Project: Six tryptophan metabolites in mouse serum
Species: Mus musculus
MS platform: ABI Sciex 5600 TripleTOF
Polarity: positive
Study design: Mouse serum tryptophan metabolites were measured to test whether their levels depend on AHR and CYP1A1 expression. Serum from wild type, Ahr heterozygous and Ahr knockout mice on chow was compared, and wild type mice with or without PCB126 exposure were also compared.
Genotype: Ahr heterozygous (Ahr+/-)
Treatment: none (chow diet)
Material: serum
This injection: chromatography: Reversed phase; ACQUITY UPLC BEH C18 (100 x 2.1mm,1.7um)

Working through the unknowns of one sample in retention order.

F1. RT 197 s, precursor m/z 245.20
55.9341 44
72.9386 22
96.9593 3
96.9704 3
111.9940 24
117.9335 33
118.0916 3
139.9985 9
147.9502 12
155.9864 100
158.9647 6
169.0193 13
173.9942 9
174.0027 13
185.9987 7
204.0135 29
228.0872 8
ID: Likely inorganic or metal-containing ion. This scan alone may not settle the call. (p = 0.78)

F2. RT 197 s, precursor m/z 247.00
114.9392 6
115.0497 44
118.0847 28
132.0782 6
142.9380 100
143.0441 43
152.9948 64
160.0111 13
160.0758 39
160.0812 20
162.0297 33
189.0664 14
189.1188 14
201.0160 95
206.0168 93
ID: Likely inorganic or metal-containing ion. This scan alone may not settle the call. (p = 0.78)

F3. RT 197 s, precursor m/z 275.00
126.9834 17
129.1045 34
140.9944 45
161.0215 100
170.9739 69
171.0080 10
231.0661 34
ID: Likely inorganic or metal-containing ion. This scan alone may not settle the call. (p = 0.78)

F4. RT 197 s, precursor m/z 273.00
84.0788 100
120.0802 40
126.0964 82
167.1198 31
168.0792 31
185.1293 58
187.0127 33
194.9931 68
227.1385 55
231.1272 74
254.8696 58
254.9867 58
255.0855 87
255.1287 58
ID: Likely inorganic or metal-containing ion. This scan alone may not settle the call. (p = 0.78)

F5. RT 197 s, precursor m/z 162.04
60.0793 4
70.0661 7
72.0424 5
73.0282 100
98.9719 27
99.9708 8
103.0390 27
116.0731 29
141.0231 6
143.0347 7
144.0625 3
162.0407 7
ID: Fragments with one fitting formula: 103.0390 C4H7O3+, 73.0282 C3H5O2+.

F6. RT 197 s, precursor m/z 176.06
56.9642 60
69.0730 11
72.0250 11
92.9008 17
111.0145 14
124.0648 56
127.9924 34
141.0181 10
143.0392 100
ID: Likely inorganic or metal-containing ion. This scan alone may not settle the call. (p = 0.78) The spectrum may be mixed.

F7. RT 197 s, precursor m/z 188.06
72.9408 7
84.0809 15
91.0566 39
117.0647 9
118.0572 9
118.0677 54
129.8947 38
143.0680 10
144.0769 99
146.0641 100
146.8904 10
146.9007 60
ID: Likely inorganic or metal-containing ion. This scan alone may not settle the call. (p = 0.78)

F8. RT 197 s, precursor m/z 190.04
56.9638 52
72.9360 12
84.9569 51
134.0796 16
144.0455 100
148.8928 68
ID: Likely inorganic or metal-containing ion. This scan alone may not settle the call. (p = 0.78)

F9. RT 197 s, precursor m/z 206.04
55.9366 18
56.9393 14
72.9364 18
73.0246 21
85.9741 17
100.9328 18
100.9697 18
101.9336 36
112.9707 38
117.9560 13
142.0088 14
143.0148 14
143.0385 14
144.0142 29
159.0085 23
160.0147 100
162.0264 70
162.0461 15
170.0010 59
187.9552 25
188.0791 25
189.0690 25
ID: Likely siloxane background ion. This scan alone may not settle the call. (p = 0.93)

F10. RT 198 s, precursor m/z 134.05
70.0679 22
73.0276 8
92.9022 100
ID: Likely inorganic or metal-containing ion. This scan alone may not settle the call. (p = 0.78) The spectrum may be mixed.

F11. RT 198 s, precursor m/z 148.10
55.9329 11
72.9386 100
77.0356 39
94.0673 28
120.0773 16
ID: Likely inorganic or metal-containing ion. This scan alone may not settle the call. (p = 0.78)

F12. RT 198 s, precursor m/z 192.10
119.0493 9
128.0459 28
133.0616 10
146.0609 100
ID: Likely inorganic or metal-containing ion. This scan alone may not settle the call. (p = 0.78)

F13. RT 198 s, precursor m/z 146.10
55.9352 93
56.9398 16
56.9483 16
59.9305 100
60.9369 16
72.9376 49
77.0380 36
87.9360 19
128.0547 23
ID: Likely inorganic or metal-containing ion. (p = 0.80)

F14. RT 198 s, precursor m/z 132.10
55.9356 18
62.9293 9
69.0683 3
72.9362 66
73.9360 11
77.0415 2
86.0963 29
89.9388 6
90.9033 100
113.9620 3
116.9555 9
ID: Fragments with one fitting formula: 86.0963 C5H12N+. Commonly read as 86.0963 (leucine or isoleucine immonium), though other structures fit. The spectrum may be mixed.

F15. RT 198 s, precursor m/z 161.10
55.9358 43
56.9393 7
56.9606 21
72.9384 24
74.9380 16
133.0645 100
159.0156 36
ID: Likely inorganic or metal-containing ion. This scan alone may not settle the call. (p = 0.78)

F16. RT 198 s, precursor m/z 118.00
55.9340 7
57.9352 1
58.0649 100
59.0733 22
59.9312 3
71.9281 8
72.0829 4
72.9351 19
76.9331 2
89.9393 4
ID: Likely inorganic or metal-containing ion. This scan alone may not settle the call. (p = 0.78)

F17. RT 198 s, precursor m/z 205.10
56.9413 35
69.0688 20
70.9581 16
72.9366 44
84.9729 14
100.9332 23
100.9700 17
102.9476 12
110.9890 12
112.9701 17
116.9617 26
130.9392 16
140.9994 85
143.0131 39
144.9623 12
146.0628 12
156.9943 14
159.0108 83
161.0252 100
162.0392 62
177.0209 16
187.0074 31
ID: Likely inorganic or metal-containing ion. This scan alone may not settle the call. (p = 0.78) The spectrum may be mixed.

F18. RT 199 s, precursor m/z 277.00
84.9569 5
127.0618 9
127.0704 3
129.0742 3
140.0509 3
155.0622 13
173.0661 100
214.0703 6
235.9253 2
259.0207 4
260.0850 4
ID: Likely inorganic or metal-containing ion. This scan alone may not settle the call. (p = 0.78)

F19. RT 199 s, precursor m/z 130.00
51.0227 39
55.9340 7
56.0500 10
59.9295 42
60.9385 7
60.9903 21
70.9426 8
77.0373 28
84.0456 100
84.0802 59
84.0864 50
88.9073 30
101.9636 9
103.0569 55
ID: Likely inorganic or metal-containing ion. This scan alone may not settle the call. (p = 0.78)

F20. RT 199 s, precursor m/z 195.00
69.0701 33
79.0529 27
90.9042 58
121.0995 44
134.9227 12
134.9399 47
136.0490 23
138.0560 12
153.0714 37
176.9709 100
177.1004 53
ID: Likely inorganic or metal-containing ion. This scan alone may not settle the call. (p = 0.78)

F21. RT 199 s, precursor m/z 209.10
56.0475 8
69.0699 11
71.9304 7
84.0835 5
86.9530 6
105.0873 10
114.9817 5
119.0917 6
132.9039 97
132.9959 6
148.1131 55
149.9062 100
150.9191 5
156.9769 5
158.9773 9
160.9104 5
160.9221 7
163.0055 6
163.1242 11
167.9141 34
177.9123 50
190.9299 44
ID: Likely inorganic or metal-containing ion. This scan alone may not settle the call. (p = 0.78)

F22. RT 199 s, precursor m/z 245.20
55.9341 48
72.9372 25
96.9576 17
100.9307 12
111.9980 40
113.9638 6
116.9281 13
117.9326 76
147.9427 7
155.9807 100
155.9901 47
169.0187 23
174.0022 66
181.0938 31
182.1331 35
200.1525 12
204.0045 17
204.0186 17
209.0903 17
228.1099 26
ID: Likely inorganic or metal-containing ion. This scan alone may not settle the call. (p = 0.78)
